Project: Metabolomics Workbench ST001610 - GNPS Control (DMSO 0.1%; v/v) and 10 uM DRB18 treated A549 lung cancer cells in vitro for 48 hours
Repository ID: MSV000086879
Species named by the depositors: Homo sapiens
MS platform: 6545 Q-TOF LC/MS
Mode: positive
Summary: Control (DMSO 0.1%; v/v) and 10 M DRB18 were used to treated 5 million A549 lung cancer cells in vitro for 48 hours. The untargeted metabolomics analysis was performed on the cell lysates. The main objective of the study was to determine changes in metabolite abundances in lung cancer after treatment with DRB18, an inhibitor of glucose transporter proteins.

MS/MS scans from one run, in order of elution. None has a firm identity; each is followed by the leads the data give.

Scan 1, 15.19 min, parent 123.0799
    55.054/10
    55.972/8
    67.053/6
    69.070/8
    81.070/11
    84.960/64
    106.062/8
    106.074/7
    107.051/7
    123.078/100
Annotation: Composition C8H11O+; not identified further.

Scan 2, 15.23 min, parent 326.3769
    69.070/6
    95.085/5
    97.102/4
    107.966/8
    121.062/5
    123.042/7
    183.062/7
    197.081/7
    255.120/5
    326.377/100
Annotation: Low-mass fragments fit 97.102 C7H13+, 69.070 C5H9+.

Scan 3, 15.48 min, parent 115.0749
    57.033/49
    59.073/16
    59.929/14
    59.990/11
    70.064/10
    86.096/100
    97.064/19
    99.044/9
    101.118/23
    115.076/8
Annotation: Losses from the precursor: H2O to 97.064. Low-mass fragments fit 70.064 C4H8N+, 57.033 C3H5O+.

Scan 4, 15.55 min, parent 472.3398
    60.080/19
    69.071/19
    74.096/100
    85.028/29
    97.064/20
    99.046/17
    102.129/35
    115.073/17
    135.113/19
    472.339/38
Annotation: Best ion formula, uncertain: C29H46NO4+. The call may need more than this one scan. Some main peaks are unassigned, so the spectrum may be mixed.

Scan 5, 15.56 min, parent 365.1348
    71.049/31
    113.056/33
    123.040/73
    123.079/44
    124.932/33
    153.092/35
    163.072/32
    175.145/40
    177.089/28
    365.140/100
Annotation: Not annotated.

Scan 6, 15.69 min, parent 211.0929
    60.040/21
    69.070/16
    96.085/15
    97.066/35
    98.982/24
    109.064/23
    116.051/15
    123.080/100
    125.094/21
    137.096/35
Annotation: Low-mass fragments fit 97.066 C6H9O+, 69.070 C5H9+.

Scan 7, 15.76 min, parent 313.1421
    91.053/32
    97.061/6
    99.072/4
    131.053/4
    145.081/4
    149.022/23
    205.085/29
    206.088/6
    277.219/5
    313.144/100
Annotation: [M+H]+ of C19H20O4; a weak lead is Benzyl butyl phthalate, CCCCOC(=O)c1ccccc1C(=O)OCc1ccccc1 or something close to it. Likely class: Benzene and substituted derivatives. Estimated probability 0.56.
Annotated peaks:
- 313.144 precursor
- 205.085 C12H13O3+
- 149.022 C8H5O3+
- 91.053 C7H7+
Chance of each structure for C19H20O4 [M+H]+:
- Benzyl butyl phthalate, CCCCOC(=O)c1ccccc1C(=O)OCc1ccccc1 (0.56)
- 3-O-benzyl 1-O-butyl benzene-1,3-dicarboxylate, CCCCOC(=O)c1cccc(C(=O)OCc2ccccc2)c1 (0.04)
- none of these (0.40)

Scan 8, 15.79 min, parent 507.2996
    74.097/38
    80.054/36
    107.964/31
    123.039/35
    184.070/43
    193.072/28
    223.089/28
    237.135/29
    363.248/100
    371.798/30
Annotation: Low-mass fragments fit 74.097 C4H12N+.

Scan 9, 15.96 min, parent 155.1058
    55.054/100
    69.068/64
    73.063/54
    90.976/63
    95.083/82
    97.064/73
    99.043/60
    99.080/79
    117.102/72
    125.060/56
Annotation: Losses from the precursor: C4H8 to 99.043. Low-mass fragments fit 55.054 C4H7+.

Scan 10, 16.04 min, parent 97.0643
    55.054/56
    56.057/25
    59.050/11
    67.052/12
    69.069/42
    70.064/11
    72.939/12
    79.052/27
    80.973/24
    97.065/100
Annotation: Losses from the precursor: CO to 69.069, C2H2O to 55.054. Low-mass fragments fit 69.069 C5H9+, 59.050 C3H7O+, 55.054 C4H7+.

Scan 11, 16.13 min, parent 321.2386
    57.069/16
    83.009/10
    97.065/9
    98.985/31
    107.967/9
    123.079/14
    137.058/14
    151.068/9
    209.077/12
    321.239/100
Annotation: Low-mass fragments fit 57.069 C4H9+.

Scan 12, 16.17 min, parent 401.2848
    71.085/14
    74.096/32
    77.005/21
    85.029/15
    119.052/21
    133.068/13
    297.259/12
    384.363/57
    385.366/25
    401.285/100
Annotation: Low-mass fragments fit 85.029 C4H5O2+, 74.096 C4H12N+, 71.085 C5H11+.

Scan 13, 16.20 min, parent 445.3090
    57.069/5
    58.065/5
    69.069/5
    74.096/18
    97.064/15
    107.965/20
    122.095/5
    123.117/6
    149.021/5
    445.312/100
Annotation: Low-mass fragments fit 123.117 C9H15+, 74.096 C4H12N+, 69.069 C5H9+, 58.065 C3H8N+, 57.069 C4H9+.

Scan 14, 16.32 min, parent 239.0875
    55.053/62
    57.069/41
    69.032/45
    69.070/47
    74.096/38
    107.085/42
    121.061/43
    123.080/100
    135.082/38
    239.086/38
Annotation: Low-mass fragments fit 107.085 C8H11+, 69.070 C5H9+, 57.069 C4H9+, 55.053 C4H7+.

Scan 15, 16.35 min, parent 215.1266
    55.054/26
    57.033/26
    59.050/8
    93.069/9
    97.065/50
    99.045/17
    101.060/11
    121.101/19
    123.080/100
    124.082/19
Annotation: Ion C11H19O4+, likely [M+H]+ of C11H18O4; structure open. A better scan would help confirm this. Estimated probability 0.71.
Annotated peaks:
- 123.080 C8H11O+
- 121.101 C9H13+
- 101.060 C5H9O2+
- 99.045 C5H7O2+
- 97.065 C6H9O+
- 93.069 C7H9+
- 59.050 C3H7O+
- 57.033 C3H5O+
- 55.054 C4H7+

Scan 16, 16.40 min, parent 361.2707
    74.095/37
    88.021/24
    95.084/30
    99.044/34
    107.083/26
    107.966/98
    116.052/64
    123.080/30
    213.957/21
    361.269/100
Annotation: Low-mass fragments fit 74.095 C4H12N+.

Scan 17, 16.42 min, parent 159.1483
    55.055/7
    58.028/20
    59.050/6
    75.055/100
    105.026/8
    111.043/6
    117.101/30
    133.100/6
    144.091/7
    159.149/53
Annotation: Ion C8H19N2O+, likely [M+H]+ of C8H18N2O; structure open. Estimated probability 0.89.
Annotated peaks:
- 159.149 precursor
- 117.101 C5H13N2O+
- 75.055 C2H7N2O+
- 59.050 C3H7O+
- 58.028 C2H4NO+
- 55.055 C4H7+
Chance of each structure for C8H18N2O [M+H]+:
- methyl N,N'-di(propan-2-yl)carbamimidate, COC(=NC(C)C)NC(C)C (0.22)
- N-[methyl(propyl)amino]-N-propylformamide, CCCN(C)N(C=O)CCC (0.04)
- none of these (0.74)

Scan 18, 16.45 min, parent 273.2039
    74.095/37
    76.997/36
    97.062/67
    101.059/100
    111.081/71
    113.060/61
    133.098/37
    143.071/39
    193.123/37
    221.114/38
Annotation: Best ion formula, uncertain: C15H29O4+. Some main peaks are unassigned, so the spectrum may be mixed.

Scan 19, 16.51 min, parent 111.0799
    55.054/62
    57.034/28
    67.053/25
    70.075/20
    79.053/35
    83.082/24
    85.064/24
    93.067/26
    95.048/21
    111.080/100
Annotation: Losses from the precursor: CH4O to 79.053. Low-mass fragments fit 57.034 C3H5O+, 55.054 C4H7+.

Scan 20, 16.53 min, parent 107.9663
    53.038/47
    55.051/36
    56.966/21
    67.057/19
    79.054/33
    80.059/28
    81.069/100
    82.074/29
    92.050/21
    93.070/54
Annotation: Not annotated.

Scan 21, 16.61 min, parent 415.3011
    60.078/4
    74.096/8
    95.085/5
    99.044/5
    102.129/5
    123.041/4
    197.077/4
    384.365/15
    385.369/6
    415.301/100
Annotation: Low-mass fragments fit 102.129 C6H16N+, 74.096 C4H12N+.

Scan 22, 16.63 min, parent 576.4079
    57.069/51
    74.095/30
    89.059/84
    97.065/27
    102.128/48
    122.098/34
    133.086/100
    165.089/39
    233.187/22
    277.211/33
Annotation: Best ion formula, uncertain: C30H58NO9+. Likely class: Phenol ethers. Estimated probability 0.90.
Annotated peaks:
- 133.086 C6H13O3+
- 97.065 C6H9O+
- 89.059 C4H9O2+
- 57.069 C4H9+

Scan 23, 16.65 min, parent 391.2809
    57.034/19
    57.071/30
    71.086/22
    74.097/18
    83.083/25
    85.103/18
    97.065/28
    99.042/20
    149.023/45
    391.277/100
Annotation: Low-mass fragments fit 74.097 C4H12N+, 71.086 C5H11+, 57.071 C4H9+, 57.034 C3H5O+.

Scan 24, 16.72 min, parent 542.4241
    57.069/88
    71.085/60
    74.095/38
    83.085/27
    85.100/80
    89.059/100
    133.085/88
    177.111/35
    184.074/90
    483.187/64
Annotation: Low-mass fragments fit 89.059 C4H9O2+, 85.100 C6H13+, 83.085 C6H11+, 74.095 C4H12N+, 71.085 C5H11+, 57.069 C4H9+. Often a marker: 89.059 (polyethylene glycol unit); isomers are possible.

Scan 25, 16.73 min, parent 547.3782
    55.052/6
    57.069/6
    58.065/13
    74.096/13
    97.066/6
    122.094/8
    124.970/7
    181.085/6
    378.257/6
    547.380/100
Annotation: Best ion formula, uncertain: C27H56NaO9+. This ion alone may not settle the call.

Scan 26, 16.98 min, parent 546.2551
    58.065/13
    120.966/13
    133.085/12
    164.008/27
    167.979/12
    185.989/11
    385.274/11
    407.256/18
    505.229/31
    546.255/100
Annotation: Low-mass fragments fit 58.065 C3H8N+.

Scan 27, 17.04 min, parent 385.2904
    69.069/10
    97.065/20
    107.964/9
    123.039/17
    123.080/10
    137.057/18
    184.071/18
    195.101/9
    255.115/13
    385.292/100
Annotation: Low-mass fragments fit 69.069 C5H9+.

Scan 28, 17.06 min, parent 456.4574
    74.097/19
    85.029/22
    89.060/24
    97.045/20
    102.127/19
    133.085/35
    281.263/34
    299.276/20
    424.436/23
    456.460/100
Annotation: Low-mass fragments fit 102.127 C6H16N+, 89.060 C4H9O2+, 85.029 C4H5O2+, 74.097 C4H12N+. Often a marker: 89.060 (polyethylene glycol unit); isomers are possible.

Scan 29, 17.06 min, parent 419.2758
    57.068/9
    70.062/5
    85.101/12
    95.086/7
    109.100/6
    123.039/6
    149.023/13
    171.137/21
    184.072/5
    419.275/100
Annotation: Low-mass fragments fit 95.086 C7H11+, 85.101 C6H13+, 57.068 C4H9+.

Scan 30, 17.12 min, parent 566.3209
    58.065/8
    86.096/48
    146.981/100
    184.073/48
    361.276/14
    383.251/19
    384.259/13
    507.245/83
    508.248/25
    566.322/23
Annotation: Ion C28H50NNaO7P+, likely [M+Na]+ of C28H50NO7P; structure open. Likely class: Glycerophospholipids. Estimated probability 0.91.
Annotated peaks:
- 566.322 precursor
- 507.245 C25H41NaO7P+
- 146.981 C2H5NaO4P+
- 86.096 C5H12N+
- 58.065 C3H8N+

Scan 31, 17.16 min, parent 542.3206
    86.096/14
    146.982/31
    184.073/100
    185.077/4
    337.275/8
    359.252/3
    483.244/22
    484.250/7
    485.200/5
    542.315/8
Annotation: Best ion formula, uncertain: C26H50NNaO7P+. Likely class: Glycerophospholipids. Estimated probability 0.87.
Annotated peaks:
- 542.315 precursor
- 483.244 C23H41NaO7P+
- 337.275 C21H37O3+
- 146.982 C2H5NaO4P+
- 86.096 C5H12N+

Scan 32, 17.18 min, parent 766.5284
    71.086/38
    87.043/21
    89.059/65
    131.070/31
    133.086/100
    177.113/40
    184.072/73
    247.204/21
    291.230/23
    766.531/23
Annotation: Low-mass fragments fit 89.059 C4H9O2+, 87.043 C4H7O2+, 71.086 C5H11+. Often a marker: 89.059 (polyethylene glycol unit); isomers are possible.

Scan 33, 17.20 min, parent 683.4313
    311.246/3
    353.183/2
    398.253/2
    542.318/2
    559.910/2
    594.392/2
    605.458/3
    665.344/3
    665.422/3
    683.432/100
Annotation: Best ion formula, uncertain: C35H64NaO11+. This ion alone may not settle the call.

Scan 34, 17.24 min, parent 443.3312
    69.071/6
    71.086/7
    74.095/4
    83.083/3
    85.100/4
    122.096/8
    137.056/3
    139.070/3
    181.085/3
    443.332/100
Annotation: Low-mass fragments fit 85.100 C6H13+, 74.095 C4H12N+, 71.086 C5H11+, 69.071 C5H9+.
